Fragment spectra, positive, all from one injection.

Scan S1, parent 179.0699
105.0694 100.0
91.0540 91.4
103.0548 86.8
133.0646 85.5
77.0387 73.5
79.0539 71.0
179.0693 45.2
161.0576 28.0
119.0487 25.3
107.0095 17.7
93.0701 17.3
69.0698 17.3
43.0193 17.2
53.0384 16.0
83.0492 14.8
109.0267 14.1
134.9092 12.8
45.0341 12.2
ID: C10H11O3+; most likely C10H10O3 as [M+H]+. No structure assigned. Confidence 0.79. Observed at 390 s.
Annotated peaks: 179.0693 C10H11O3+ (precursor) | 133.0646 C9H9O+ (loss of CH2O2) | 119.0487 C8H7O+ (loss of C2H4O2) | 105.0694 C8H9+ (loss of C2H2O3) | 103.0548 C8H7+ (loss of C2H4O3) | 93.0701 C7H9+ (loss of C3H2O3) | 91.0540 C7H7+ (loss of C3H4O3) | 83.0492 C5H7O+ (loss of C5H4O2) | 79.0539 C6H7+ (loss of C4H4O3) | 77.0387 C6H5+ (loss of C4H6O3) | 53.0384 C4H5+ (loss of C6H6O3) | 45.0341 C2H5O+ (loss of C8H6O2)

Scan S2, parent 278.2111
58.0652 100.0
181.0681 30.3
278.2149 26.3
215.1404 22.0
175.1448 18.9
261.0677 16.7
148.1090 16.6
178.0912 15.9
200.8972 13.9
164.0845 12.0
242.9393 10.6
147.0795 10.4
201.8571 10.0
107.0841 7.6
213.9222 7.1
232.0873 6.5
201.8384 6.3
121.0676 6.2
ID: [M+H]+ of C17H27NO2; a weak lead is Venlafaxine, COc1ccc(C(CN(C)C)C2(O)CCCCC2)cc1 or something close to it. Observed at 392 s.

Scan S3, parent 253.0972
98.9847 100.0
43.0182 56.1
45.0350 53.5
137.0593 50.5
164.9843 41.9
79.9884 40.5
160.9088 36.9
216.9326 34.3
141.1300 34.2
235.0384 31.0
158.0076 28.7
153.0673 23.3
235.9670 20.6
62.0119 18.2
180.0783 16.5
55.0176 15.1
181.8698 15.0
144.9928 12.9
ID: By mass alone: 55.0176 C3H3O+, 43.0182 C2H3O+. No formula scored well. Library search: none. Observed at 393 s.

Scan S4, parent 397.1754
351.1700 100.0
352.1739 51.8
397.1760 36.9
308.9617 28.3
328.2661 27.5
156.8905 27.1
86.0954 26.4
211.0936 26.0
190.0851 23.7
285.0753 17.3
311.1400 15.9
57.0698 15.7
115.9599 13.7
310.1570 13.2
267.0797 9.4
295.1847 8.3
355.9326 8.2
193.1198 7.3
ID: [M+H]+ of C22H24N2O5; a weak lead is Benazeprilat, O=C(O)CN1C(=O)C(NC(CCc2ccccc2)C(=O)O)CCc2ccccc21 or something close to it. Class: Carboxylic acids and derivatives. Confidence 0.58. Observed at 394 s.
Ranked candidates for C22H24N2O5 [M+H]+: Benazeprilat, O=C(O)CN1C(=O)C(NC(CCc2ccccc2)C(=O)O)CCc2ccccc21 0.58 | not listed 0.42
Annotated peaks: 397.1760 C22H25N2O5+ (precursor) | 351.1700 C21H23N2O3+ (loss of CH2O2) | 310.1570 C20H22O3+• | 285.0753 C16H13O5+ (loss of C6H12N2) | 267.0797 C20H11O+ (loss of C2H14N2O4) | 190.0851 C11H12NO2+ | 86.0954 C5H12N+ | 57.0698 C4H9+

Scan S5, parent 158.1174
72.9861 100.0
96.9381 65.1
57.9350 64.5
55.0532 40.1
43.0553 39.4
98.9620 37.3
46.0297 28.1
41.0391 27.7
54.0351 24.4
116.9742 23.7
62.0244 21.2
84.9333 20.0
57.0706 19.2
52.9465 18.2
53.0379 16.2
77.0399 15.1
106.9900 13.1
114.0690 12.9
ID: Ion formula C8H16NO2+; adduct and structure open. Some main peaks are unassigned, so the spectrum may be mixed. Observed at 397 s.

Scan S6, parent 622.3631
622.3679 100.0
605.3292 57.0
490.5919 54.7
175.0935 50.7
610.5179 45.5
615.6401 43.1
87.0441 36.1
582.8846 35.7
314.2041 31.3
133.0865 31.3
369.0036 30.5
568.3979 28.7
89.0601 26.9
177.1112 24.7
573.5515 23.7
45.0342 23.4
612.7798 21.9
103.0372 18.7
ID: By mass alone: 89.0601 C4H9O2+, 87.0441 C4H7O2+. No formula scored well. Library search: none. Observed at 399 s.

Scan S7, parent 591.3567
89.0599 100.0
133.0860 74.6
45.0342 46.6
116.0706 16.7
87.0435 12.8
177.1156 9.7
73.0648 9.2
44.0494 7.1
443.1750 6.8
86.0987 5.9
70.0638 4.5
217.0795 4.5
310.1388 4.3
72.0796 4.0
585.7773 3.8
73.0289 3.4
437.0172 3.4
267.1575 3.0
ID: Tentatively HO-PEG13-OH, OCCOCCOCCOCCOCCOCCOCCOCCOCCOCCOCCOCCOCCO (C26H54O14, [M+H]+). Class: Organooxygen compounds. Confidence 0.51. Observed at 400 s.
Ranked candidates for C26H54O14 [M+H]+: HO-PEG13-OH, OCCOCCOCCOCCOCCOCCOCCOCCOCCOCCOCCOCCOCCO 0.51 | not listed 0.49
Annotated peaks: 133.0860 C6H13O3+ | 89.0599 C4H9O2+ | 87.0435 C4H7O2+ | 73.0648 C4H9O+ | 45.0342 C2H5O+

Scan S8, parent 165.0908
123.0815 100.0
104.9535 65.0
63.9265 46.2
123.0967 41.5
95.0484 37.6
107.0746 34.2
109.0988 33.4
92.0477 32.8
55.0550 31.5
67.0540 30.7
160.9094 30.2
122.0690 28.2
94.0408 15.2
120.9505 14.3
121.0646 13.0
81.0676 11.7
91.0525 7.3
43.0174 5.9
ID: C10H13O2+; most likely C10H12O2 as [M+H]+. No structure assigned. Some main peaks are unassigned, so the spectrum may be mixed. Observed at 401 s.

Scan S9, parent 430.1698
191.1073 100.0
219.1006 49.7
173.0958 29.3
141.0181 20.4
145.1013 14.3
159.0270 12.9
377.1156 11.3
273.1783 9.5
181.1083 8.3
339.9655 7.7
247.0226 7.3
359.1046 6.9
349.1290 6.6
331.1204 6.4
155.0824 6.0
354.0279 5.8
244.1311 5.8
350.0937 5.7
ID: By mass alone: 145.1013 C11H13+, 141.0181 C6H5O4+. No formula scored well. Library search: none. Observed at 402 s.

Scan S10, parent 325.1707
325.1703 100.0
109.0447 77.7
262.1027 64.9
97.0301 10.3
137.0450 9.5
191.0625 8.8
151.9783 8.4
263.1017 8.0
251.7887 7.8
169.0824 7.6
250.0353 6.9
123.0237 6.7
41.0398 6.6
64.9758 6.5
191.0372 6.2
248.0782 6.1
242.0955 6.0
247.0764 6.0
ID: Tentatively Citalopram, CN(C)CCCC1(c2ccc(F)cc2)OCc2cc(C#N)ccc21 (C20H21FN2O, [M+H]+). Class: Benzene and substituted derivatives. Confidence 0.58. Observed at 406 s.
Ranked candidates: Citalopram, CN(C)CCCC1(c2ccc(F)cc2)OCc2cc(C#N)ccc21 as [M+H]+ 0.58 | CN(C)CCCC(O)(c1ccc(F)cc1)c1ccc(C#N)cc1CO as [M+H-H2O]+ 0.07 | not listed 0.35
Annotated peaks: 325.1703 C20H22FN2O+ (precursor) | 262.1027 C18H13FN+ (loss of C2H9NO) | 123.0237 C7H4FO+ | 109.0447 C7H6F+

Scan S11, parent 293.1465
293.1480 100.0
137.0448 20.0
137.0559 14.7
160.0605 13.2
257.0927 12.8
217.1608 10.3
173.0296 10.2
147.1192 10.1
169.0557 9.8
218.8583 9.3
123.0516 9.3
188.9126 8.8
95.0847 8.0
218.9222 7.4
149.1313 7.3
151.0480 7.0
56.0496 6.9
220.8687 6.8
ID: Ion formula C13H22N2NaO4+; adduct and structure open. Another ion of the same compound would help confirm this. Observed at 410 s.

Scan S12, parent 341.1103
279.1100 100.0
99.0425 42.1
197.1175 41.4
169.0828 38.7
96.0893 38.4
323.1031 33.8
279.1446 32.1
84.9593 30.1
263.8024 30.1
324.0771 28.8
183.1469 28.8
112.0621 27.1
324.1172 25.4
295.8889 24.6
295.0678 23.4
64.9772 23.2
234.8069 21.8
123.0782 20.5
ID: Ion formula probably C16H18N2NaO5+. Another ion of the same compound would help confirm this. Observed at 410 s.

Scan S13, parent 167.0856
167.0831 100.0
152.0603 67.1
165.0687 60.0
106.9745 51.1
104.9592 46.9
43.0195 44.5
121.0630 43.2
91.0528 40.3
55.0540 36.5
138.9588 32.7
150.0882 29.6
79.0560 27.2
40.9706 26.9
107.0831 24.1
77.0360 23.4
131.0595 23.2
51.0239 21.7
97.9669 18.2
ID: No formula scored well. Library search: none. Observed at 414 s.

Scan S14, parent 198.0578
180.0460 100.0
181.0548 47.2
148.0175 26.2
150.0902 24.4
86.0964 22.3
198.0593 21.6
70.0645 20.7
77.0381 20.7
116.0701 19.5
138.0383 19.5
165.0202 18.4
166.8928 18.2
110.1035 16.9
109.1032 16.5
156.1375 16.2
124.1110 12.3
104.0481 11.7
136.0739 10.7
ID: Ion formula probably C9H12NO2S+. Observed at 416 s.

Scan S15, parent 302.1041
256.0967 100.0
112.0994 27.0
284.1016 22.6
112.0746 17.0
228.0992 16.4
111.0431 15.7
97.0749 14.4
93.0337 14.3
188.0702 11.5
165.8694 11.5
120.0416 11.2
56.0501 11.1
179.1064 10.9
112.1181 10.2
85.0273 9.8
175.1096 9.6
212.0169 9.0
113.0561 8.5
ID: By mass alone: 93.0337 C6H5O+, 56.0501 C3H6N+. No formula scored well. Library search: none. Observed at 418 s.

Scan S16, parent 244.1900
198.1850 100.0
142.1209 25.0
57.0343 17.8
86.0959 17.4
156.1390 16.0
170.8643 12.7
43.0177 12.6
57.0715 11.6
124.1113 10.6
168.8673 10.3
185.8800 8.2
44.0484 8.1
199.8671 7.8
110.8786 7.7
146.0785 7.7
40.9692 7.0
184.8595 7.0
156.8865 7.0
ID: C13H26NO3+; most likely C13H25NO3 as [M+H]+. No structure assigned. Class: Carboxylic acids and derivatives. Confidence 0.78. Observed at 419 s.
Annotated peaks: 198.1850 C12H24NO+ (loss of CH2O2) | 124.1113 C8H14N+ (loss of C5H12O3) | 86.0959 C5H12N+ (loss of C8H14O3) | 57.0343 C3H5O+ (loss of C10H21NO2) | 43.0177 C2H3O+

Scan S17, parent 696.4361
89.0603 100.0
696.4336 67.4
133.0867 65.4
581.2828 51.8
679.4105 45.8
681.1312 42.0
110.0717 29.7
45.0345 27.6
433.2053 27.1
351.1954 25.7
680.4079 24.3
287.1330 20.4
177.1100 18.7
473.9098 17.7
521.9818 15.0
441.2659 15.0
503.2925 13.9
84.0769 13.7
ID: Ion formula probably C30H66NO16+. Observed at 421 s.

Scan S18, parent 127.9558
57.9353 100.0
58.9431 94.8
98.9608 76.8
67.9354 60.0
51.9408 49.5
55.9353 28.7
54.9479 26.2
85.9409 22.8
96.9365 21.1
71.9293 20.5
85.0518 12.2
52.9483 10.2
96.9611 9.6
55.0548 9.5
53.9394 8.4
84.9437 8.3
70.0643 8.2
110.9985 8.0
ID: Likely inorganic or metal-containing ion. Confidence 0.80. Observed at 422 s.

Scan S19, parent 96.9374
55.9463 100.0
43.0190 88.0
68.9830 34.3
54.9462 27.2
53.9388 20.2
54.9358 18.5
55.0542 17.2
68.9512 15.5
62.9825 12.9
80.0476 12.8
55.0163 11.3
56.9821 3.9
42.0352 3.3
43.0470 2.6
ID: Likely inorganic or metal-containing ion. Confidence 0.80. Observed at 422 s.

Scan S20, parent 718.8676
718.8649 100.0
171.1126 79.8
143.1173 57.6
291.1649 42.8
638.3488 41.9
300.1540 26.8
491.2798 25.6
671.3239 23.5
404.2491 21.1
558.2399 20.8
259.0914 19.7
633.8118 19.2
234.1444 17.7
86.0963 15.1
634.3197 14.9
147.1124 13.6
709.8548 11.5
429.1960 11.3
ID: By mass alone: 171.1126 C8H15N2O2+, 147.1124 C6H15N2O2+, 86.0963 C5H12N+. No formula scored well. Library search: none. Observed at 424 s.

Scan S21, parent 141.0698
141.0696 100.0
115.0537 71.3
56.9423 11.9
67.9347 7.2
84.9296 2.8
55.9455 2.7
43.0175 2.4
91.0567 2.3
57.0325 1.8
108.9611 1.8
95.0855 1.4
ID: Ion formula probably C11H9+. Confidence 0.88. Observed at 425 s.
Ranked candidates for C11H10O [M+H-H2O]+: 1-naphthalenemethanol, OCc1cccc2ccccc12 0.36 | 2-naphthalenemethanol, OCc1ccc2ccccc2c1 0.09 | not listed 0.55
Annotated peaks: 141.0696 C11H9+ (precursor) | 115.0537 C9H7+ (loss of C2H2)

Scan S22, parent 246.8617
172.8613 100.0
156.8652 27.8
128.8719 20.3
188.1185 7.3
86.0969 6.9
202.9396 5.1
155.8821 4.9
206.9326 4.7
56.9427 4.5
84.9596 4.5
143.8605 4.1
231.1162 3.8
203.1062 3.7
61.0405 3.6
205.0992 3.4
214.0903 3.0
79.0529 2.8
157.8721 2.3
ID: Likely inorganic or metal-containing ion. Confidence 0.80. Observed at 427 s.

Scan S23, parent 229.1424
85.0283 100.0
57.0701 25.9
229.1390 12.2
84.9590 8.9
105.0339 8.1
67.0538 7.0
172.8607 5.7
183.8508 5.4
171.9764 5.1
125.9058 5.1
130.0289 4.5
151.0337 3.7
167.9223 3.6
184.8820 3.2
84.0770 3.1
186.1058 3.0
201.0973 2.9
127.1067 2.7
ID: Ion formula probably C12H21O4+. Confidence 0.83. Observed at 430 s.
Annotated peaks: 105.0339 C7H5O+ (loss of C5H16O3) | 85.0283 C4H5O2+ (loss of C8H16O2) | 67.0538 C5H7+ (loss of C7H14O4) | 57.0701 C4H9+ (loss of C8H12O4)

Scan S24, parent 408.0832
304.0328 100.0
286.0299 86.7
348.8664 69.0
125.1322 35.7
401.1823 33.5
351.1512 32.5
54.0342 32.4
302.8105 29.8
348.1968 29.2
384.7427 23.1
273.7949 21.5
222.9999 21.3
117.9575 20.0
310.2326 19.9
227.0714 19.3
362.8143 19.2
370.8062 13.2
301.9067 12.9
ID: [M+H]+ of C19H18ClNO7, probably CCOC(=O)c1c(COCC(=O)O)nc(C)c(C(=O)O)c1-c1ccccc1Cl. Some main peaks are unassigned, so the spectrum may be mixed. Observed at 431 s.

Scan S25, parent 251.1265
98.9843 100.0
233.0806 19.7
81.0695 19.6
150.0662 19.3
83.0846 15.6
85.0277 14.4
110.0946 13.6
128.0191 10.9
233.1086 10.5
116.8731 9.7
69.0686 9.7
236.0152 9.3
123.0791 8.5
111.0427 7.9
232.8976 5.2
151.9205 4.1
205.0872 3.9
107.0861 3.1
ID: Ion formula probably C12H20NaO4+. Another ion of the same compound would help confirm this. Confidence 0.60. Observed at 433 s.
Annotated peaks: 85.0277 C4H5O2+ (loss of C8H15NaO2) | 83.0846 C6H11+ (loss of C6H9NaO4) | 81.0695 C6H9+ (loss of C6H11NaO4)

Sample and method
Source: Homo sapiens
MS platform: 6545 Q-TOF LC/MS
Method: reversed-phase LC
Dose: 5 uL injection
Title: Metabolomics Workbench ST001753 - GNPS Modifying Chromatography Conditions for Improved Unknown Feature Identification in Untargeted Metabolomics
Keywords: GNPS
Accession: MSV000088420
